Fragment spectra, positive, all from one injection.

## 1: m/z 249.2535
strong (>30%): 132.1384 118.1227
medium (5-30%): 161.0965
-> Fragments with one fitting formula: 132.1384 C7H18NO+, 118.1227 C6H16NO+. Retention 2743 s.

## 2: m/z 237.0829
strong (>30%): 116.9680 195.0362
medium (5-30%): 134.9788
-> Probably not a sample metabolite as such: calcium adduct ion, CaC8H21O3S+. Retention 2686 s.

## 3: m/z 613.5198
strong (>30%): 327.2894 [C20H39O3+] 95.0852 [C7H11+] 613.5188 [C40H69O4+ precursor]
medium (5-30%): 119.0855 [C9H11+] 91.0540 [C7H7+] 109.1011 [C8H13+] 203.1795 [C15H23+] 133.1012 [C10H13+] 105.0697 [C8H9+] 93.0697 [C7H9+] 123.1168 [C9H15+] 121.1013 [C9H13+] 97.1009 [C7H13+] 381.2986 [C23H41O4+]
-> Ion formula probably C40H69O4+. Retention 2783 s.

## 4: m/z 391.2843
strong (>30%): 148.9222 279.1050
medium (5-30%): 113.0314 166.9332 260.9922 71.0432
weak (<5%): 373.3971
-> Ion formula probably C24H39O4+. This scan alone may not settle the call. Some main peaks are unassigned, so the spectrum may be mixed. Retention 2708 s.

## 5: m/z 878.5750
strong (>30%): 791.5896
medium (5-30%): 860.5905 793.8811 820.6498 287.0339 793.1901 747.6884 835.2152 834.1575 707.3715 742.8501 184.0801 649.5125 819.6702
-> Ion formula probably C45H85NO13P+. Retention 2735 s.

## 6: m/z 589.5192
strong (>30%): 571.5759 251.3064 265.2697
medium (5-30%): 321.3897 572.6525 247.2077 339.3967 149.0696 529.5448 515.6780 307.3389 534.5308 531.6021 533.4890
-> Ion formula probably C38H69O4+. Some main peaks are unassigned, so the spectrum may be mixed. Retention 2742 s.

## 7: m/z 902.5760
strong (>30%): 456.4557 [C32H58N+] 455.4088 [C28H55O4+] 469.4109 470.4257 717.7679 697.6667 885.0040
medium (5-30%): 841.7474 817.4419 420.2613 [C20H38NO8+] 815.5148 804.7408 840.9349 799.6229
-> Ion formula probably C47H85NO13P+. Retention 2743 s.

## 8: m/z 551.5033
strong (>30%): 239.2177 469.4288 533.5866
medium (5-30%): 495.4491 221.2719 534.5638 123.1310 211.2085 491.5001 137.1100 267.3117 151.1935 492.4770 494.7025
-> The ion is C35H67O4+. This scan alone may not settle the call. Some main peaks are unassigned, so the spectrum may be mixed. Retention 2805 s.

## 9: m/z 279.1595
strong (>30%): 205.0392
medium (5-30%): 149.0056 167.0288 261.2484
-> The ion is C16H23O4+. This scan alone may not settle the call. Some main peaks are unassigned, so the spectrum may be mixed. Retention 2793 s.

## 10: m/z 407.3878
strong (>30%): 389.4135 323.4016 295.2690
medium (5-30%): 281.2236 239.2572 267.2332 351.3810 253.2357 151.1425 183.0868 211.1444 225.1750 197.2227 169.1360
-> The ion is C27H51O2+. This scan alone may not settle the call. Some main peaks are unassigned, so the spectrum may be mixed. Retention 2755 s.

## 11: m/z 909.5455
strong (>30%): 649.5754 282.9455 [C4H5NaO11P+]
medium (5-30%): 627.5767 667.6881
-> Likely formula C47H83O13P ([M+Na]+, ion C47H83NaO13P+). This scan alone may not settle the call. Retention 2782 s.

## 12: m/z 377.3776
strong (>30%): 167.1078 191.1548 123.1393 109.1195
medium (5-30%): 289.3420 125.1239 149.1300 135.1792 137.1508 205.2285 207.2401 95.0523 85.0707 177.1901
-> Ion formula probably C26H49O+. This scan alone may not settle the call. Some main peaks are unassigned, so the spectrum may be mixed. Retention 2812 s.

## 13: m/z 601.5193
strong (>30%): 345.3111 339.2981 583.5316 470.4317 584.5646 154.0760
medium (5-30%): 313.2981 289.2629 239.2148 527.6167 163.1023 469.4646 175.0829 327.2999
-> Ion formula probably C39H69O4+. This scan alone may not settle the call. Some main peaks are unassigned, so the spectrum may be mixed. Retention 2717 s.

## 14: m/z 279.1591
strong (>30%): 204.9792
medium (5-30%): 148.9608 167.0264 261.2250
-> The ion is C16H23O4+. This scan alone may not settle the call. Some main peaks are unassigned, so the spectrum may be mixed. Retention 2726 s.

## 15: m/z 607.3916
strong (>30%): 495.2658 [C30H40O4P+ (loss of C8H16)] 551.3291 [C34H48O4P+ (loss of C4H8)]
medium (5-30%): 607.3909 [C38H56O4P+ precursor] 439.2039 [C26H32O4P+ (loss of C12H24)]
-> Likely formula C38H55O4P ([M+H]+, ion C38H56O4P+). Retention 2704 s.
Possible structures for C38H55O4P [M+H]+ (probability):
- CC(C)(C)c1ccc(OP(=O)(Oc2ccc(C(C)(C)C)cc2C(C)(C)C)Oc2ccc(C(C)(C)C)cc2C(C)(C)C)cc1 (in silico) (0.16)
- (2-tert-butylphenyl) bis(2,4-ditert-butylphenyl) phosphate, CC(C)(C)c1ccc(OP(=O)(Oc2ccccc2C(C)(C)C)Oc2ccc(C(C)(C)C)cc2C(C)(C)C)c(C(C)(C)C)c1 (0.04)
- something else (0.80)

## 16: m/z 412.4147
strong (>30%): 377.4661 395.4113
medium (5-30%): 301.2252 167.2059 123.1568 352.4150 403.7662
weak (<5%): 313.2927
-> Ion formula probably C26H54NO2+. Some main peaks are unassigned, so the spectrum may be mixed. Retention 2811 s.

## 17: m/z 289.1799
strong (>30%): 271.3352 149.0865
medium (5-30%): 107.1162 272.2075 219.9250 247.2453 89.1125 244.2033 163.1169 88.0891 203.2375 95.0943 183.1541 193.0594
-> Ion formula probably C18H25O3+. This scan alone may not settle the call. Some main peaks are unassigned, so the spectrum may be mixed. Retention 2800 s.

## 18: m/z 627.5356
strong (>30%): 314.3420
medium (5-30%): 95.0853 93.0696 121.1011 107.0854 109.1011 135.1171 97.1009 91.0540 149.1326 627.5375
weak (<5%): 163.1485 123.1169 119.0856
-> Ion formula probably C41H71O4+. Some main peaks are unassigned, so the spectrum may be mixed. Retention 2768 s.

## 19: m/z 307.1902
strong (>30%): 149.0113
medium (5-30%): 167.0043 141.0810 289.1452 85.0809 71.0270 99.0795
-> Ion formula probably C18H27O4+. This scan alone may not settle the call. Some main peaks are unassigned, so the spectrum may be mixed. Retention 2711 s.

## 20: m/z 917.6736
strong (>30%): 470.4270 471.4330 469.4358 [C28H57N2O3+]
-> Ion formula probably C53H94N2O8P+. Retention 2748 s.

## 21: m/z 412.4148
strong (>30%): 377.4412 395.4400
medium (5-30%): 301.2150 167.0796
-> Ion formula probably C26H54NO2+. Some main peaks are unassigned, so the spectrum may be mixed. Retention 2740 s.

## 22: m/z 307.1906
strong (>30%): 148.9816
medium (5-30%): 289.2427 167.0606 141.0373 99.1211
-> Ion formula probably C18H27O4+. This scan alone may not settle the call. Some main peaks are unassigned, so the spectrum may be mixed. Retention 2794 s.

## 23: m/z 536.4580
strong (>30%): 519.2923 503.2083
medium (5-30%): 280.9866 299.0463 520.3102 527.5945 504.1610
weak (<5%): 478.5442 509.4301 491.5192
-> Likely siloxane background ion. This scan alone may not settle the call. Retention 2704 s.

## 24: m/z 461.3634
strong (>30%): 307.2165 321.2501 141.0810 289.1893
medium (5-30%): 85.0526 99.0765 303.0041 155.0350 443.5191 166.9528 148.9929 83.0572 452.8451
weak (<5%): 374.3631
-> Ion formula probably C29H49O4+. This scan alone may not settle the call. Some main peaks are unassigned, so the spectrum may be mixed. Retention 2790 s.

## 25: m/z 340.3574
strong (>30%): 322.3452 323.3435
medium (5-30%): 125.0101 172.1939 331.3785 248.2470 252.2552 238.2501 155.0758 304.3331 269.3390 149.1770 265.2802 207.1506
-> Ion formula probably C22H46NO+. Some main peaks are unassigned, so the spectrum may be mixed. Retention 2798 s.

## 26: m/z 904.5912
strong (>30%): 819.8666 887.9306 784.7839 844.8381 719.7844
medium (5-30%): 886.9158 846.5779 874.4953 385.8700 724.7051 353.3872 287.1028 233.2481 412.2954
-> Ion formula probably C47H87NO13P+. Some main peaks are unassigned, so the spectrum may be mixed. Retention 2776 s.

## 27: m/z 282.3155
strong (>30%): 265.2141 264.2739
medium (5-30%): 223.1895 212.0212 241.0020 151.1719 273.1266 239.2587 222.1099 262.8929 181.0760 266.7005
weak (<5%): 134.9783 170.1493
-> Ion formula probably C19H40N+. This scan alone may not settle the call. Some main peaks are unassigned, so the spectrum may be mixed. Retention 2796 s.

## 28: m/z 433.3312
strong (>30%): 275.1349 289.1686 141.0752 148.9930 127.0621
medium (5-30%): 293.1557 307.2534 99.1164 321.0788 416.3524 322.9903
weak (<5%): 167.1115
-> Ion formula probably C27H45O4+. This scan alone may not settle the call. Some main peaks are unassigned, so the spectrum may be mixed. Retention 2751 s.

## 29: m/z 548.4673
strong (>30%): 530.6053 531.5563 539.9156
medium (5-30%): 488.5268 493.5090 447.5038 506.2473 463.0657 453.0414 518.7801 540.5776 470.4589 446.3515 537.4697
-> The ion is C34H62NO4+. This scan alone may not settle the call. Some main peaks are unassigned, so the spectrum may be mixed. Retention 2749 s.

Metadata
Organism or sample type: Homo sapiens
Mass spectrometer: LTQ Orbitrap Velos
Preparation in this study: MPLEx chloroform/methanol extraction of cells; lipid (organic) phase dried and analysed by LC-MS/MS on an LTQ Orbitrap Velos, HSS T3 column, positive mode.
Treatment: mock infection (no virus)
Time: 0 h
Method: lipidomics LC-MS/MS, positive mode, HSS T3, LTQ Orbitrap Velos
Material: primary lung fibroblasts
Study: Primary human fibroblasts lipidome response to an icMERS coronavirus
